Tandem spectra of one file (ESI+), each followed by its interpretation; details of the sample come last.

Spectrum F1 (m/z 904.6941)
83.0856;46 C6H11+,
85.1012;169 C6H13+,
87.0441;150 C4H7O2+,
89.0597;1000 C4H9O2+,
90.0630;44,
97.1012;74 C7H13+,
99.1168;21,
107.0702;31,
111.1168;45 C8H15+,
117.0909;117 C6H13O2+,
131.0702;41 C6H11O3+,
133.0859;580 C6H13O3+,
134.0892;36,
161.1170;26,
175.0964;24,
177.1121;193 C8H17O4+,
184.0733;60,
221.1384;34,
341.3412;35,
447.3466;57 C28H47O4+,
448.3510;21,
904.6921;34 precursor
ID: C46H98NO15+; most likely C46H94O15 as [M+NH4]+. No structure assigned. Class: Organooxygen compounds. Observed at 504 s.
Structure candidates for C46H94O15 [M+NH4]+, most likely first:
  48% CCCCCCCCCCCCCCCCCCOCCOCCOCCOCCOCCOCCOCCOCCOCCOCCOCCOCCOCCOCCO
  52% other

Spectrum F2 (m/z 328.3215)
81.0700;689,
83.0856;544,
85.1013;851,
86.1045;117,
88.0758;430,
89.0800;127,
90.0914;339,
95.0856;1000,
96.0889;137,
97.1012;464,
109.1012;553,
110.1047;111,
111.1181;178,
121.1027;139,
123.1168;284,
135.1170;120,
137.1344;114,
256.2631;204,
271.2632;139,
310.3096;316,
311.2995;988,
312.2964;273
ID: Neutral losses: H2O to 310.3096. Small ions: 109.1012 C8H13+, 97.1012 C7H13+, 95.0856 C7H11+, 90.0914 C4H12NO+, 88.0758 C4H10NO+, 85.1013 C6H13+, 83.0856 C6H11+, 81.0700 C6H9+. No formula scored well. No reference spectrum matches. Observed at 455 s.

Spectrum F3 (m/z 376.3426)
75.0443;30,
81.0700;225 C6H9+,
83.0857;155 C6H11+,
85.1013;263 C6H13+,
86.1046;21,
95.0856;374 C7H11+,
96.0888;31,
97.1012;227 C7H13+,
109.1012;226 C8H13+,
111.1168;111 C8H15+,
123.1168;123,
125.1324;23,
137.1325;66 C10H17+,
151.1482;30,
249.2573;45 C18H33+,
267.2680;295 C18H35O+,
268.2714;68,
285.2782;77 C18H37O2+ loss of C3H9NO2,
341.3052;1000 C21H41O3+ loss of H2O + NH3,
342.3086;290,
343.3120;20
ID: Likely the lipid MG 18:0 (C21H42O4, [M+NH4]+). Observed at 475 s.

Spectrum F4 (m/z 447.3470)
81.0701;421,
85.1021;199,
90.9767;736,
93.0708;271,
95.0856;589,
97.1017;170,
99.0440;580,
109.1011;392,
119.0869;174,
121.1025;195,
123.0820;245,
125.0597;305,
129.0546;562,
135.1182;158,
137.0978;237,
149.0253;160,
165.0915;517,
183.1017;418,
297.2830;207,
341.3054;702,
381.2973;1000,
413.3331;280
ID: Small ions: 109.1011 C8H13+, 97.1017 C7H13+, 95.0856 C7H11+, 93.0708 C7H9+, 85.1021 C6H13+, 81.0701 C6H9+. No formula scored well. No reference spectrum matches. Observed at 476 s.

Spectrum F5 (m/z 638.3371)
147.1167;76 C11H15+,
159.0804;96 C11H11O+,
215.1431;162 C15H19O+,
223.0519;1000 C11H12O3P+,
224.0552;115,
241.0623;147 C11H14O4P+,
271.2052;273 C19H27O+,
272.2084;59,
279.1138;460,
280.1172;78,
297.1241;79 C15H22O4P+,
335.1766;222,
397.0599;140 C17H19O7P2+,
433.1538;59 C19H31O7P2+,
453.1225;377 C21H27O7P2+,
454.1256;105,
509.1851;720 C25H35O7P2+,
510.1883;235,
565.2477;298 C29H43O7P2+ loss of C4H11N,
566.2510;114,
621.3103;533 C33H51O7P2+ loss of NH3,
622.3137;241
ID: [M+NH4]+ of C33H50O7P2; best candidate, uncertain: CC(C)(C)c1ccc(OP2OCC3(CO2)COP(=O)(Oc2ccc(C(C)(C)C)cc2C(C)(C)C)OC3)c(C(C)(C)C)c1. Observed at 501 s.
Structure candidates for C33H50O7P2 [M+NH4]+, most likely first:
  55% CC(C)(C)c1ccc(OP2OCC3(CO2)COP(=O)(Oc2ccc(C(C)(C)C)cc2C(C)(C)C)OC3)c(C(C)(C)C)c1
  45% other

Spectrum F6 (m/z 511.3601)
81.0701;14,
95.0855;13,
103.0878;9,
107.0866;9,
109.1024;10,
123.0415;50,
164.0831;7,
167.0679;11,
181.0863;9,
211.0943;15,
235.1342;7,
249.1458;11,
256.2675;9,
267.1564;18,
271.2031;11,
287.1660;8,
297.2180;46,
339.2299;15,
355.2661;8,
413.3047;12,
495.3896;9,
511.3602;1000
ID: Best ion formula, uncertain: C27H52NaO7+. Observed at 486 s.

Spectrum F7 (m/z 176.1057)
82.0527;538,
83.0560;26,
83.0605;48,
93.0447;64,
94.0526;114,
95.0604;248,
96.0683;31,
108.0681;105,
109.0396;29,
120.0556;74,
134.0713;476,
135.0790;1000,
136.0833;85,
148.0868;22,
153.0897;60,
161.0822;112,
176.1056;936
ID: Best ion formula, uncertain: C11H14NO+. The call may need more than this one scan. Observed at 503 s.

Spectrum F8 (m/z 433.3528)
75.0443;508 C3H7O2+,
81.0701;271 C6H9+,
83.0857;195 C6H11+,
85.1013;322 C6H13+,
87.0442;47 C4H7O2+,
95.0856;447 C7H11+,
96.0888;38,
97.1012;241 C7H13+,
109.1012;255 C8H13+,
111.1168;117 C8H15+,
119.0856;146 C9H11+,
120.0888;45,
123.1169;151,
131.0703;345 C6H11O3+,
135.0804;43 C9H11O+,
137.1326;66 C10H17+,
267.2681;199 C18H35O+,
268.2715;43,
341.3053;1000 C21H41O3+ loss of C3H8O3,
342.3088;284,
415.3421;280 C24H47O5+ loss of H2O,
416.3451;92
ID: [M+H]+ of C24H48O6; a weak lead is 3-(2,3-Dihydroxypropoxy)-2-hydroxypropyl stearate, CCCCCCCCCCCCCCCCCC(=O)OCC(O)COCC(O)CO or something close to it. Observed at 454 s.
Structure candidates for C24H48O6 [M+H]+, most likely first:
  52% 3-(2,3-Dihydroxypropoxy)-2-hydroxypropyl stearate, CCCCCCCCCCCCCCCCCC(=O)OCC(O)COCC(O)CO
  7% CCCCCCCCCCCCCCCCCC(=O)OC(CO)COCC(O)CO
  5% CC(C)CCCCCCCCCCCCCCC(=O)OCC(O)COCC(O)CO
  36% other

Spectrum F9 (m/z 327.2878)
81.0700;202 C6H9+,
83.0857;158 C6H11+,
85.1013;306 C6H13+,
88.0758;469,
89.0597;36,
89.0790;35,
90.0914;56,
95.0855;324 C7H11+,
97.1012;161 C7H13+,
103.0753;29 C5H11O2+,
109.1012;192 C8H13+,
111.1168;54 C8H15+,
121.1014;31,
123.1167;93,
135.1167;31,
137.1324;43 C10H17+,
253.2522;30 C17H33O+ loss of C3H6O2,
256.2633;37,
271.2630;68 C17H35O2+ loss of C3H4O,
310.3093;76,
311.2933;229,
327.2890;1000 precursor
ID: The ion is C20H39O3+. Observed at 455 s.

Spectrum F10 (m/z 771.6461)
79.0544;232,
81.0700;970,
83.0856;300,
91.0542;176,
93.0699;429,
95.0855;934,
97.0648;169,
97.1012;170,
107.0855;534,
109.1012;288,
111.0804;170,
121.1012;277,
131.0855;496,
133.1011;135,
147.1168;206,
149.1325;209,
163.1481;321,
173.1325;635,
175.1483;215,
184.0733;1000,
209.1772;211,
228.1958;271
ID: Small ions: 173.1325 C13H17+, 163.1481 C12H19+, 149.1325 C11H17+, 147.1168 C11H15+, 133.1011 C10H13+, 131.0855 C10H11+, 109.1012 C8H13+, 107.0855 C8H11+, 97.1012 C7H13+, 95.0855 C7H11+, 93.0699 C7H9+, 91.0542 C7H7+, 83.0856 C6H11+, 81.0700 C6H9+, 79.0544 C6H7+. Commonly read as 91.0542 (benzyl or tropylium), though other structures fit. No formula scored well. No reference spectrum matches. Observed at 460 s.

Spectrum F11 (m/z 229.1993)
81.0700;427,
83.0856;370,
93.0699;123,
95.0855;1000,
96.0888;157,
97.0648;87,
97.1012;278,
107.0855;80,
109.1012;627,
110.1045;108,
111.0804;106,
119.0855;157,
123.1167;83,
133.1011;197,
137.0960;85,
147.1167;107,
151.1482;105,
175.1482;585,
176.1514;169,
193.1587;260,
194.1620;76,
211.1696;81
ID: The ion is C13H26NO2+. The selected precursor is its M+1 isotope peak. Observed at 461 s.

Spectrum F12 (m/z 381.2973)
81.0700;78 C6H9+,
83.0856;36 C6H11+,
85.0761;203,
93.0699;20 C7H9+,
95.0855;91 C7H11+,
97.1012;41 C7H13+,
107.0855;28 C8H11+,
109.1012;90 C8H13+,
110.0712;31,
119.0867;18,
121.1026;38,
123.1168;34,
129.0478;21,
133.1026;20,
135.1170;34,
145.0426;32,
147.1186;16,
149.1328;23 C11H17+,
159.1187;19,
161.1345;16,
363.3251;31,
381.2958;1000 precursor
ID: Best ion formula, uncertain: C21H42NaO4+. This scan alone may not settle the call. Observed at 481 s.

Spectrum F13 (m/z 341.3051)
76.0759;30,
81.0700;177 C6H9+,
83.0856;136 C6H11+,
85.0650;22 C5H9O+,
85.0762;53,
85.1012;233 C6H13+,
89.0598;37,
95.0855;249 C7H11+,
96.0888;25,
97.1012;152 C7H13+,
99.0076;281,
109.1012;146 C8H13+,
111.1168;69 C8H15+,
117.0182;172,
123.1167;66,
135.1185;25,
137.1326;28 C10H17+,
149.1345;25,
267.2688;22 C18H35O+ loss of C3H6O2,
283.2622;45 C18H35O2+ loss of C3H6O,
285.2782;56 C18H37O2+ loss of C3H4O,
341.3053;1000 precursor
ID: The ion is C21H41O3+. Observed at 481 s.

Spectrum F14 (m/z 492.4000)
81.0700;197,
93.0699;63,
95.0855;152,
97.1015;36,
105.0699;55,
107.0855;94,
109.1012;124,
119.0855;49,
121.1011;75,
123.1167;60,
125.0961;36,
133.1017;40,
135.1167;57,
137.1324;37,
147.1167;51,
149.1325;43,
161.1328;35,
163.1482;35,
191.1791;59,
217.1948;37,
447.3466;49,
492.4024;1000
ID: Small ions: 163.1482 C12H19+, 161.1328 C12H17+, 149.1325 C11H17+, 147.1167 C11H15+, 137.1324 C10H17+, 133.1017 C10H13+, 119.0855 C9H11+, 109.1012 C8H13+, 107.0855 C8H11+, 105.0699 C8H9+, 97.1015 C7H13+, 95.0855 C7H11+, 93.0699 C7H9+, 81.0700 C6H9+. No formula scored well. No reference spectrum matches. Observed at 498 s.

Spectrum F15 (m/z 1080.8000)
83.0857;47 C6H11+,
85.1012;150 C6H13+,
87.0441;206 C4H7O2+,
89.0597;1000 C4H9O2+,
90.0631;36,
97.1012;74 C7H13+,
107.0704;32,
111.1168;32,
117.0910;140 C6H13O2+,
131.0702;51 C6H11O3+,
133.0858;497 C6H13O3+,
134.0894;33,
161.1191;29,
177.1121;165 C8H17O4+,
223.0521;53,
279.1187;31,
447.3478;66 C28H47O4+,
459.4250;39,
509.1849;58 C21H33O14+,
565.2467;29,
621.3109;88,
622.3136;35
ID: C54H114NO19+; most likely C54H110O19 as [M+NH4]+. No structure assigned. Class: Organooxygen compounds. Observed at 499 s.
Structure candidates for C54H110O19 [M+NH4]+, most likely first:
  48% CCCCCCCCCCCCCCCCCCOCCOCCOCCOCCOCCOCCOCCOCCOCCOCCOCCOCCOCCOCCOCCOCCOCCOCCO
  52% other

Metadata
The study covers: Homo sapiens, Propionibacterium acnes
Acquired on: Q Exactive
Preparation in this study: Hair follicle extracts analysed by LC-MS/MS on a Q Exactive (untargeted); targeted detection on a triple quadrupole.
Data set: hair follicles propimycin detection
